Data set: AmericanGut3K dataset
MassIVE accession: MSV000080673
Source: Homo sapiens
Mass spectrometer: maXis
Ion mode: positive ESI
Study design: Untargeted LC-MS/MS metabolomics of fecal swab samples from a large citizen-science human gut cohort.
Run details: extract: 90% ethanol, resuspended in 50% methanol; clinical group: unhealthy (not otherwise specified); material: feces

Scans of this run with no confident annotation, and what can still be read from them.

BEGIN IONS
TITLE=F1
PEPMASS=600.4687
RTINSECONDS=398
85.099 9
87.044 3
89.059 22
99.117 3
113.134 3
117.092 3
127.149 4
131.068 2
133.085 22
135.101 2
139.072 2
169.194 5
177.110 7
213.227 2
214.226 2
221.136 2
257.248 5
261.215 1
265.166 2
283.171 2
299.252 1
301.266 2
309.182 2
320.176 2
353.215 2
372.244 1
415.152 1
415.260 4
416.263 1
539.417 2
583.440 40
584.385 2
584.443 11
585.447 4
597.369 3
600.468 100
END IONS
Tentatively Polidocanol, CCCCCCCCCCCCOCCOCCOCCOCCOCCOCCOCCOCCOCCO or a related isomer (C30H62O10, [M+NH4]+). Class: Organooxygen compounds. Confidence 0.53.
Peak assignments: 600.468 C30H66NO10+ (precursor); 583.440 C30H63O10+ (loss of NH3); 221.136 C10H21O5+; 169.194 C12H25+; 135.101 C6H15O3+; 133.085 C6H13O3+; 99.117 C7H15+; 89.059 C4H9O2+; 87.044 C4H7O2+
Chance of each structure for C30H62O10 [M+NH4]+: Polidocanol, CCCCCCCCCCCCOCCOCCOCCOCCOCCOCCOCCOCCOCCO (0.53); not listed (0.47)

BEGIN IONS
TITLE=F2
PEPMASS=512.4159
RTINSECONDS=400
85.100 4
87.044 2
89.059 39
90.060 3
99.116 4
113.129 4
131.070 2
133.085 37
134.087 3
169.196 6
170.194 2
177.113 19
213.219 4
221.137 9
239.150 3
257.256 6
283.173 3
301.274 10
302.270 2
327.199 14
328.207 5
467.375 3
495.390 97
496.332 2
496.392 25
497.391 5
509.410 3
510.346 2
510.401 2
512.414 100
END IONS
Tentative composition C26H58NO8+. A better scan would help confirm this.

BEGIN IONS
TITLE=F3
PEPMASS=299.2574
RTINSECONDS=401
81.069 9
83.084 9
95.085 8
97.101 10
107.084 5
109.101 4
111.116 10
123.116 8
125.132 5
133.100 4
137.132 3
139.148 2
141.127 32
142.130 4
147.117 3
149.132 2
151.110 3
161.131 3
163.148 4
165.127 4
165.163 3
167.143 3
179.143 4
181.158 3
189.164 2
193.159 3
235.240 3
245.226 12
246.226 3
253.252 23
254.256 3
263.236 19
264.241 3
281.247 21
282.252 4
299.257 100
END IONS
Ion C18H35O3+, likely [M+H]+ of C18H34O3; structure open. Confidence 0.89.
Peak assignments: 299.257 C18H35O3+ (precursor); 263.236 C18H31O+ (loss of 2 H2O); 253.252 C17H33O+ (loss of CH2O2); 245.226 C18H29+ (loss of 3 H2O); 235.240 C17H31+ (loss of CH2O2 + H2O); 181.158 C12H21O+; 167.143 C11H19O+; 165.163 C12H21+; 161.131 C12H17+; 151.110 C10H15O+; 149.132 C11H17+; 141.127 C9H17O+; 137.132 C10H17+; 133.100 C10H13+; 125.132 C9H17+; 123.116 C9H15+; 111.116 C8H15+; 109.101 C8H13+; 107.084 C8H11+; 97.101 C7H13+; 95.085 C7H11+; 83.084 C6H11+; 81.069 C6H9+
Chance of each structure for C18H34O3 [M+H]+: 10-Oxooctadecanoic acid, CCCCCCCCC(=O)CCCCCCCCC(=O)O (0.26); FA 18:1+1O, CCCCCCCCC1OC1CCCCCCCC(=O)O (0.05); not listed (0.69)

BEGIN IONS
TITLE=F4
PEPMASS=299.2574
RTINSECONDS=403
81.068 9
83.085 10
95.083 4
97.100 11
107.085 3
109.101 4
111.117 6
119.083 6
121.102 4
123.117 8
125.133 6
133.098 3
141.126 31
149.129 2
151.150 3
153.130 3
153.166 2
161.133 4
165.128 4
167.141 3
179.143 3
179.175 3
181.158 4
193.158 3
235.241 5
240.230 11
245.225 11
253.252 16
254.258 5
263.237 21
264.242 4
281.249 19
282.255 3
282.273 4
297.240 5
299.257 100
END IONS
Ion C18H35O3+, likely [M+H]+ of C18H34O3; structure open.

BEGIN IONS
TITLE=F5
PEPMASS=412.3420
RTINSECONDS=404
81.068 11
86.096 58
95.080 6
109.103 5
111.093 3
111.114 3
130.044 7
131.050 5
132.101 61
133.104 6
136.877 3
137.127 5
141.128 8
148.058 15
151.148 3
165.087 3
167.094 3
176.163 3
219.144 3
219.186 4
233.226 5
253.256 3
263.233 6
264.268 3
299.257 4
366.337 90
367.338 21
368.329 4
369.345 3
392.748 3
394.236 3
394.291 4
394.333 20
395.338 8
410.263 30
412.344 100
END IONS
By mass alone: 86.096 C5H12N+, 81.068 C6H9+.

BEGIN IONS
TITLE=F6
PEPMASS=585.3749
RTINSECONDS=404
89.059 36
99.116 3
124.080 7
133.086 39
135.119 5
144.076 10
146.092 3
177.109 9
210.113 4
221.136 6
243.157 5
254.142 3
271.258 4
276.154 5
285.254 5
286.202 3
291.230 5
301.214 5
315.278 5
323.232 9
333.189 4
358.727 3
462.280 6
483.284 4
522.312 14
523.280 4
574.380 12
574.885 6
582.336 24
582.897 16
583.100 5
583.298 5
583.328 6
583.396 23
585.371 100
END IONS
By mass alone: 144.076 C5H10N3O2+, 99.116 C7H15+, 89.059 C4H9O2+.

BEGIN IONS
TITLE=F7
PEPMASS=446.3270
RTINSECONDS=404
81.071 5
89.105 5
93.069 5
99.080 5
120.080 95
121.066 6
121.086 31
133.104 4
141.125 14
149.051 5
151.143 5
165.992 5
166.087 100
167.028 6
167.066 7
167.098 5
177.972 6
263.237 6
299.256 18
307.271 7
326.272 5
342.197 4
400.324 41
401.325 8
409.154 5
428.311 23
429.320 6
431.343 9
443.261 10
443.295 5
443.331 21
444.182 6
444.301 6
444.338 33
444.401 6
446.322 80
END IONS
Tentative composition C27H44NO4+. A better scan would help confirm this.

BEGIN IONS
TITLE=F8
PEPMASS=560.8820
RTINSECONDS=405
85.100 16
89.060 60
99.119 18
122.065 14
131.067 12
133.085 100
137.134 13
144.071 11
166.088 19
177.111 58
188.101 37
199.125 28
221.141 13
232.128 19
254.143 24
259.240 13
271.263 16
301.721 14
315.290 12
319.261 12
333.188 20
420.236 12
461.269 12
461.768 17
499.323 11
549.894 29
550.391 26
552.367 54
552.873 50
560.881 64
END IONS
By mass alone: 89.060 C4H9O2+, 85.100 C6H13+.

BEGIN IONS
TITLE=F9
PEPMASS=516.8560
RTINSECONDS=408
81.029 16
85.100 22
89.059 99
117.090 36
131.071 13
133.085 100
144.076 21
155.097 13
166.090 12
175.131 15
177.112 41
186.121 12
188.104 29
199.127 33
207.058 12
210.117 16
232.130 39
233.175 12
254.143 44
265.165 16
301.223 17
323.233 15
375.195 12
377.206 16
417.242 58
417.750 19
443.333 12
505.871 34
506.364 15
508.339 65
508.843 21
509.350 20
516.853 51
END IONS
By mass alone: 133.085 C6H13O3+, 117.090 C6H13O2+, 89.059 C4H9O2+, 85.100 C6H13+.

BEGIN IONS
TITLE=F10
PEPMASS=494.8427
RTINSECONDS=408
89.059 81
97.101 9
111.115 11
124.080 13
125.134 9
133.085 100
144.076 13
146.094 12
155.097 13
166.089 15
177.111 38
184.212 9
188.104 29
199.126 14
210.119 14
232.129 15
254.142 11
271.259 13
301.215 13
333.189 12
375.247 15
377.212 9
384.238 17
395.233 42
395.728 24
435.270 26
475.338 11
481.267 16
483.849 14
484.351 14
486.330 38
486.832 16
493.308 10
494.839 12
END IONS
By mass alone: 111.115 C8H15+, 97.101 C7H13+, 89.059 C4H9O2+.

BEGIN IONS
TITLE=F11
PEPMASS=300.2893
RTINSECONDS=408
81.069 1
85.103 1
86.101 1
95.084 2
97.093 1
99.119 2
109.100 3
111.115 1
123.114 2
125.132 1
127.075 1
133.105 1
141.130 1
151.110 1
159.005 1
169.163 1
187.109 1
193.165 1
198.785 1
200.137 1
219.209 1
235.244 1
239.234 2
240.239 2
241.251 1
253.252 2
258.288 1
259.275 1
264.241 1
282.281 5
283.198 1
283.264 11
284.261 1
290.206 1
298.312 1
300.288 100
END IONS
The ion is C18H38NO2+.

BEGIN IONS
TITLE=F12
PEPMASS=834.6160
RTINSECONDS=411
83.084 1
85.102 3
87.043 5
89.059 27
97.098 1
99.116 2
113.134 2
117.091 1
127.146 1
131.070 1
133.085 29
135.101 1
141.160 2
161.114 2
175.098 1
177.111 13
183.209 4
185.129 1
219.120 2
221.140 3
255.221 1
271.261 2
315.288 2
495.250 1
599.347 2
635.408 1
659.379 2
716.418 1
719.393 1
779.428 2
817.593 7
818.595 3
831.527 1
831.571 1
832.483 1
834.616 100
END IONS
By mass alone: 133.085 C6H13O3+, 99.116 C7H15+, 89.059 C4H9O2+, 87.043 C4H7O2+.

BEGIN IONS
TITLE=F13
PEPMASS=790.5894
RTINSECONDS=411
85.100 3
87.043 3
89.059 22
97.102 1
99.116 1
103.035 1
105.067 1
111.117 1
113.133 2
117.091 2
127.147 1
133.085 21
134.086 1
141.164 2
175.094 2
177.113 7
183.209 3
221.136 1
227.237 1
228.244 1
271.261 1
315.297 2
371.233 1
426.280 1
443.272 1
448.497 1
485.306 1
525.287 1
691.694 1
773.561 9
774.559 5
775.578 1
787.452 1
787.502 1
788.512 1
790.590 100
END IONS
Mass differences fit NH3 to 773.561. By mass alone: 117.091 C6H13O2+, 99.116 C7H15+, 89.059 C4H9O2+, 87.043 C4H7O2+, 85.100 C6H13+.

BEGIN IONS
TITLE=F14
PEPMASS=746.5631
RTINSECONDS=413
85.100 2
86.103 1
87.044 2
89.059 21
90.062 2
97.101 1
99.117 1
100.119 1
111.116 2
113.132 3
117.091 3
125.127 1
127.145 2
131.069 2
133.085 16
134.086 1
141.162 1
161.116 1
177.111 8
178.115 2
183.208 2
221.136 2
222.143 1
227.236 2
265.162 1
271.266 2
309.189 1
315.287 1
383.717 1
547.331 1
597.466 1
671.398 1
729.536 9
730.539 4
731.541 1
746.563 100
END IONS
By mass alone: 161.116 C8H17O3+, 133.085 C6H13O3+, 117.091 C6H13O2+, 113.132 C8H17+, 111.116 C8H15+, 97.101 C7H13+, 89.059 C4H9O2+.

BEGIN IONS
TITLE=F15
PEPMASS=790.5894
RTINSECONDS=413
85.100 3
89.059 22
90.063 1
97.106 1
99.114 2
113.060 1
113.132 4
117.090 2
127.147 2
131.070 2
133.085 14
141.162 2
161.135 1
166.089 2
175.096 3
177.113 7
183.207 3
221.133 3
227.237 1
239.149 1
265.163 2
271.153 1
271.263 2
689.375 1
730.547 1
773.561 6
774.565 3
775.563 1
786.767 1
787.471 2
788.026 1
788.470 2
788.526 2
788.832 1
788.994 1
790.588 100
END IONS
Ion C39H84NO14+, likely [M+NH4]+ of C39H80O14; structure open. Confidence 0.88.
Peak assignments: 790.588 C39H84NO14+ (precursor); 271.263 C17H35O2+; 271.153 C14H23O5+; 265.163 C12H25O6+; 175.096 C8H15O4+; 141.162 C10H21+; 133.085 C6H13O3+; 131.070 C6H11O3+; 127.147 C9H19+; 117.090 C6H13O2+; 113.132 C8H17+; 89.059 C4H9O2+; 85.100 C6H13+
Chance of each structure for C39H80O14 [M+NH4]+: CCCCCCCCCCCCCOCCOCCOCCOCCOCCOCCOCCOCCOCCOCCOCCOCCOCCO (0.37); CC(C)CCCCCCCCCCOCCOCCOCCOCCOCCOCCOCCOCCOCCOCCOCCOCCOCCO (0.06); not listed (0.57)

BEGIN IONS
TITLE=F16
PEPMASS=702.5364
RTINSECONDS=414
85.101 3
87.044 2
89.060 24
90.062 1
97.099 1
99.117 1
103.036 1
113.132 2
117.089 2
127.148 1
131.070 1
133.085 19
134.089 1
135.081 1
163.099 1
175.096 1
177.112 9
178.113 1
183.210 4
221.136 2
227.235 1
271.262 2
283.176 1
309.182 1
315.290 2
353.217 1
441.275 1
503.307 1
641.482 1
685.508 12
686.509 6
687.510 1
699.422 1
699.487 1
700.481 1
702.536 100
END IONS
Mass differences fit NH3 to 685.508. By mass alone: 133.085 C6H13O3+, 113.132 C8H17+, 89.060 C4H9O2+, 87.044 C4H7O2+, 85.101 C6H13+.
